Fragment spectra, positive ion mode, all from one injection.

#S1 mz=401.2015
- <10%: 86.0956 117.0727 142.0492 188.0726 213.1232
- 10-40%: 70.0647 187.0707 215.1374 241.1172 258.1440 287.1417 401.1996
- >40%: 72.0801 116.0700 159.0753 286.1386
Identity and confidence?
C17H29N4O7+; most likely C17H28N4O7 as [M+H]+. No structure assigned. Retention 1.4 min.

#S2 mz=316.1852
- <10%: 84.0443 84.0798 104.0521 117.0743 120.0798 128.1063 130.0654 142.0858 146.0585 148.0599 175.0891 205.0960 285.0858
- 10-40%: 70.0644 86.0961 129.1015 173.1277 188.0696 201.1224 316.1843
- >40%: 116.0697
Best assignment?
C14H26N3O5+; most likely C14H25N3O5 as [M+H]+. No structure assigned. Likely class: Carboxylic acids and derivatives. Retention 1.4 min.
Assigned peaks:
- 316.1843 = precursor
- 201.1224 = C9H17N2O3+
- 173.1277 = C8H17N2O2+
- 148.0599 = C5H10NO4+
- 142.0858 = C7H12NO2+
- 130.0654 = C9H8N+
- 129.1015 = C6H13N2O+
- 128.1063 = C7H14NO+
- 116.0697 = C5H10NO2+
- 86.0961 = C5H12N+
- 84.0443 = C4H6NO+
- 70.0644 = C4H8N+
Possible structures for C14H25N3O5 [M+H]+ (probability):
- Ser-Ile-Pro, CCC(C)C(NC(=O)C(N)CO)C(=O)N1CCCC1C(=O)O, p=0.22
- Ser-Leu-Pro, CC(C)CC(NC(=O)C(N)CO)C(=O)N1CCCC1C(=O)O, p=0.17
- none of these, p=0.61

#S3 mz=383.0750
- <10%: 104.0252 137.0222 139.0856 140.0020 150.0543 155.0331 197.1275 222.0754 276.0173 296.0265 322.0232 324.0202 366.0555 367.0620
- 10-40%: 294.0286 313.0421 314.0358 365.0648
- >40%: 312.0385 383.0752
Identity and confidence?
Composition C14H21Cl2N2O6+; not identified further. Retention 1.8 min.

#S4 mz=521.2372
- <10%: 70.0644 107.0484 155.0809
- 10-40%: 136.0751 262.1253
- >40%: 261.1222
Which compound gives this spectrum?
Composition C28H33N4O6+; not identified further. Retention 1.9 min.

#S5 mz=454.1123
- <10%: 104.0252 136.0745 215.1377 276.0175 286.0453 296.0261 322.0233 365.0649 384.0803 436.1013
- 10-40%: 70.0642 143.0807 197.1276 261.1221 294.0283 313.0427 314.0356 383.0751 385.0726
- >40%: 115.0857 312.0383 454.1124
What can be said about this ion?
Composition C17H26Cl2N3O7+; not identified further. This scan alone may not settle the call. Retention 2.0 min.

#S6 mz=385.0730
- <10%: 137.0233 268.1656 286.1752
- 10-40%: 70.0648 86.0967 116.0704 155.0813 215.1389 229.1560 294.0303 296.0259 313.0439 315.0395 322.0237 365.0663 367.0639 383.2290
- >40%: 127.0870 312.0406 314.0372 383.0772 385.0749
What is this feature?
Best ion formula, uncertain: C14H21Cl2N2O6+. What was isolated is the M+2 isotope of that ion. Retention 2.2 min.

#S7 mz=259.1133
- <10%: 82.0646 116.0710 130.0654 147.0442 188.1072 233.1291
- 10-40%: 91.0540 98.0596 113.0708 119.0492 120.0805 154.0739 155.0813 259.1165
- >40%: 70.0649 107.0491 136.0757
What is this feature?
Low-mass fragments fit 116.0710 C5H10NO2+, 107.0491 C7H7O+, 91.0540 C7H7+. No confident formula. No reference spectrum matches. Retention 2.2 min.

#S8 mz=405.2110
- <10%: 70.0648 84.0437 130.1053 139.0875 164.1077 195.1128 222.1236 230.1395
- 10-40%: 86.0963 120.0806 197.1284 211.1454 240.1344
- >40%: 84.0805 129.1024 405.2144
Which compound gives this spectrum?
Low-mass fragments fit 129.1024 C6H13N2O+, 120.0806 C8H10N+, 86.0963 C5H12N+, 84.0805 C5H10N+. Formula candidates: C20H29N4O5+ 0.12. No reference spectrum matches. Retention 2.2 min.

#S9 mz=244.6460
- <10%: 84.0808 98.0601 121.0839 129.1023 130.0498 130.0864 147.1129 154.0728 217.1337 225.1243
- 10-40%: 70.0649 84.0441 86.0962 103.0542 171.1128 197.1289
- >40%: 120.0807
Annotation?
No confident formula. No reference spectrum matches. Retention 2.4 min.

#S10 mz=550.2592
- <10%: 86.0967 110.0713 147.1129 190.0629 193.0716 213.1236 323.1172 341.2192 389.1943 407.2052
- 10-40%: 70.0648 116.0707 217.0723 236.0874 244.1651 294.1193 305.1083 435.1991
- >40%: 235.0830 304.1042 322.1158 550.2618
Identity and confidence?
Best ion formula, uncertain: C24H36N7O8+. Retention 3.0 min.
Assigned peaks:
- 550.2618 = precursor
- 435.1991 = C19H27N6O6+
- 389.1943 = C18H25N6O4+
- 341.2192 = C16H29N4O4+
- 304.1042 = C13H14N5O4+
- 244.1651 = C11H22N3O3+
- 235.0830 = C10H11N4O3+
- 217.0723 = C10H9N4O2+
- 213.1236 = C10H17N2O3+
- 147.1129 = C6H15N2O2+
- 116.0707 = C5H10NO2+
- 110.0713 = C5H8N3+
- 86.0967 = C5H12N+
- 70.0648 = C4H8N+

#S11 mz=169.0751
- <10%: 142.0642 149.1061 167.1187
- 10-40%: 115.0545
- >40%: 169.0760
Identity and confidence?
Best ion formula, uncertain: C11H9N2+. The call may need more than this one scan. Retention 3.1 min.
Assigned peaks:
- 169.0760 = precursor
- 142.0642 = C10H8N+ (loss of HCN)
- 115.0545 = C9H7+ (loss of C2H2N2)
Possible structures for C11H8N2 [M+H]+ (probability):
- Norharman, c1ccc2c(c1)[nH]c1cnccc12, p=0.29
- none of these, p=0.71

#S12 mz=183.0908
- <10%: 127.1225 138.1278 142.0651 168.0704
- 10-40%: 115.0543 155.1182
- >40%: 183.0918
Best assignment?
[M+H]+ of C12H10N2, probably Harman, Cc1nccc2c1[nH]c1ccccc12. Retention 3.5 min.

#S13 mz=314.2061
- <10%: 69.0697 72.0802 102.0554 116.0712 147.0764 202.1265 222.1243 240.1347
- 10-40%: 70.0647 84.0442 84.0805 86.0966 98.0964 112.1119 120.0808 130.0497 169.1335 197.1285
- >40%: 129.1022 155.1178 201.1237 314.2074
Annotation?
C15H28N3O4+; most likely C15H27N3O4 as [M+H]+. No structure assigned. Retention 3.8 min.
Assigned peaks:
- 314.2074 = precursor
- 240.1347 = C11H18N3O3+ (loss of C4H10O)
- 201.1237 = C9H17N2O3+
- 197.1285 = C10H17N2O2+
- 169.1335 = C9H17N2O+
- 155.1178 = C8H15N2O+
- 147.0764 = C5H11N2O3+
- 130.0497 = C5H8NO3+
- 129.1022 = C6H13N2O+
- 120.0808 = C8H10N+
- 116.0712 = C5H10NO2+
- 112.1119 = C7H14N+
- 102.0554 = C4H8NO2+
- 98.0964 = C6H12N+
- 86.0966 = C5H12N+
- 84.0805 = C5H10N+
- 84.0442 = C4H6NO+
- 72.0802 = C4H10N+
- 70.0647 = C4H8N+
- 69.0697 = C5H9+

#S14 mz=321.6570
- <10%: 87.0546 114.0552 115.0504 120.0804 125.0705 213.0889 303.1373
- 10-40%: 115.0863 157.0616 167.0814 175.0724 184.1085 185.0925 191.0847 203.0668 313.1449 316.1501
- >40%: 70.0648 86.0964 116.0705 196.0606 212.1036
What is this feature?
Low-mass fragments fit 120.0804 C8H10N+, 116.0705 C5H10NO2+, 115.0863 C5H11N2O+, 115.0504 C4H7N2O2+, 114.0552 C5H8NO2+, 86.0964 C5H12N+, 70.0648 C4H8N+. No confident formula. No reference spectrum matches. Retention 3.8 min.

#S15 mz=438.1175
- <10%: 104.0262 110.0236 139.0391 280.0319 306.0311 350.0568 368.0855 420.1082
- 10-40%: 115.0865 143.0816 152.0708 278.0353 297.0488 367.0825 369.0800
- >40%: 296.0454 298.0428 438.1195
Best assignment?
Tentatively Bactobolin D, CC(N)C(=O)NC(C)C(=O)NC1C2CC(O)CC(O)=C2C(=O)OC1(C)C(Cl)Cl or a related isomer (C17H25Cl2N3O6, [M+H]+). Likely class: Carboxylic acids and derivatives. Retention 3.9 min.
Assigned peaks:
- 438.1195 = precursor
- 420.1082 = C17H24Cl2N3O5+ (loss of H2O)
- 367.0825 = C14H21Cl2N2O5+ (loss of C3H5NO)
- 350.0568 = C14H18Cl2NO5+ (loss of C3H8N2O)
- 296.0454 = C11H16Cl2NO4+
- 278.0353 = C11H14Cl2NO3+
- 152.0708 = C8H10NO2+
- 143.0816 = C6H11N2O2+
- 139.0391 = C7H7O3+
- 115.0865 = C5H11N2O+
- 110.0236 = C5H4NO2+
- 104.0262 = C4H7ClN+
Possible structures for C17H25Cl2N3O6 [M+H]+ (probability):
- Bactobolin D, CC(N)C(=O)NC(C)C(=O)NC1C2CC(O)CC(O)=C2C(=O)OC1(C)C(Cl)Cl, p=0.63
- none of these, p=0.37

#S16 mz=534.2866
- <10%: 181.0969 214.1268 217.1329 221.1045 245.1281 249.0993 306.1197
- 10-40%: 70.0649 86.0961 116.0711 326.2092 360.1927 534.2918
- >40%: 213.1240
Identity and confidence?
Low-mass fragments fit 116.0711 C5H10NO2+, 86.0961 C5H12N+, 70.0649 C4H8N+. No confident formula. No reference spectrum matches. Retention 4.0 min.

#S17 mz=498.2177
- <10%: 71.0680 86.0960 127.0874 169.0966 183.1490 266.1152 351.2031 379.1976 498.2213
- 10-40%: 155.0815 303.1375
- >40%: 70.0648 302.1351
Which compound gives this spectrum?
Low-mass fragments fit 155.0815 C7H11N2O2+, 70.0648 C4H8N+. No confident formula. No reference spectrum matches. Retention 4.1 min.

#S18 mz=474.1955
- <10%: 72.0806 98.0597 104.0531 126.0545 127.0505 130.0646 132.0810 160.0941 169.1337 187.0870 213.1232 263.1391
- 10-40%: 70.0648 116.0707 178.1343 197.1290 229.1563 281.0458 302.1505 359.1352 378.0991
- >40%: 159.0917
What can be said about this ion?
Best ion formula, uncertain: C22H28N5O7+. Retention 4.3 min.
Assigned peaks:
- 359.1352 = C17H19N4O5+
- 302.1505 = C16H20N3O3+
- 263.1391 = C14H19N2O3+
- 213.1232 = C10H17N2O3+
- 197.1290 = C10H17N2O2+
- 187.0870 = C11H11N2O+
- 178.1343 = C10H16N3+
- 169.1337 = C9H17N2O+
- 159.0917 = C10H11N2+
- 132.0810 = C9H10N+
- 130.0646 = C9H8N+
- 127.0505 = C5H7N2O2+
- 126.0545 = C6H8NO2+
- 116.0707 = C5H10NO2+
- 98.0597 = C5H8NO+
- 72.0806 = C4H10N+
- 70.0648 = C4H8N+

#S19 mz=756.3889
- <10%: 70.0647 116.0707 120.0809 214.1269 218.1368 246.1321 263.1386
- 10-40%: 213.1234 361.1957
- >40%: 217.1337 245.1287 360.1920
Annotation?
Best ion formula, uncertain: C37H54N7O10+. Likely class: Polypeptides. Retention 4.4 min.
Assigned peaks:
- 263.1386 = C14H19N2O3+
- 245.1287 = C14H17N2O2+
- 217.1337 = C13H17N2O+
- 213.1234 = C10H17N2O3+
- 120.0809 = C8H10N+
- 116.0707 = C5H10NO2+
- 70.0647 = C4H8N+

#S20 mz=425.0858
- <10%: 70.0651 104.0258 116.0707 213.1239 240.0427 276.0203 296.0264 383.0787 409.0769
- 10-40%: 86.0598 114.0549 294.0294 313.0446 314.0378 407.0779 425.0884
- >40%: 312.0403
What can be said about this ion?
[M+H]+ of C16H22Cl2N2O7; best candidate, uncertain: CC(=O)NC(C)C(=O)NC1C2C(=C(O)CC(O)C2O)C(=O)OC1(C)C(Cl)Cl. Retention 4.5 min.
Assigned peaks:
- 425.0884 = precursor
- 407.0779 = C16H21Cl2N2O6+ (loss of H2O)
- 383.0787 = C14H21Cl2N2O6+ (loss of C2H2O)
- 312.0403 = C11H16Cl2NO5+
- 294.0294 = C11H14Cl2NO4+
- 240.0427 = C11H11ClNO3+
- 213.1239 = C10H17N2O3+
- 116.0707 = C5H10NO2+
- 114.0549 = C5H8NO2+
- 104.0258 = C4H7ClN+
- 86.0598 = C4H8NO+
- 70.0651 = C4H8N+
Possible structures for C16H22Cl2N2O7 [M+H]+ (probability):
- CC(=O)NC(C)C(=O)NC1C2C(=C(O)CC(O)C2O)C(=O)OC1(C)C(Cl)Cl, p=0.57
- none of these, p=0.43

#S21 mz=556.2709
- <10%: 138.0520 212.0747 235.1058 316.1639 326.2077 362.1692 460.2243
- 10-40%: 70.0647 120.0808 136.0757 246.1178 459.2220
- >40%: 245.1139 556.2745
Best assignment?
C26H39N5NaO7+; most likely C26H39N5O7 as [M+Na]+. No structure assigned. This ion alone may not settle the call. Retention 4.6 min.
Assigned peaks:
- 556.2745 = precursor
- 459.2220 = C21H32N4NaO6+ (loss of C5H7NO)
- 362.1692 = C16H25N3NaO5+
- 326.2077 = C16H28N3O4+
- 316.1639 = C15H23N3NaO3+
- 235.1058 = C10H16N2NaO3+
- 212.0747 = C5H11N5NaO3+
- 138.0520 = C5H9NNaO2+
- 136.0757 = C8H10NO+
- 120.0808 = C8H10N+
- 70.0647 = C4H8N+

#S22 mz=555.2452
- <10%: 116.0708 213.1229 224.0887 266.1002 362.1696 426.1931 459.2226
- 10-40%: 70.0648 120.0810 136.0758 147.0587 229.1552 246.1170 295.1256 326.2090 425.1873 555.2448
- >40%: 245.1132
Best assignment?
Low-mass fragments fit 136.0758 C8H10NO+, 120.0810 C8H10N+, 70.0648 C4H8N+. No confident formula. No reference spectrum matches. Retention 4.7 min.

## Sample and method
Species: Burkholderia thailandensis
MS platform: impact II
Material: bacterial culture extract
Extract: ethyl acetate (100%)
Keywords: microbeMAAST, Burkholderia, Virbrio
Accession: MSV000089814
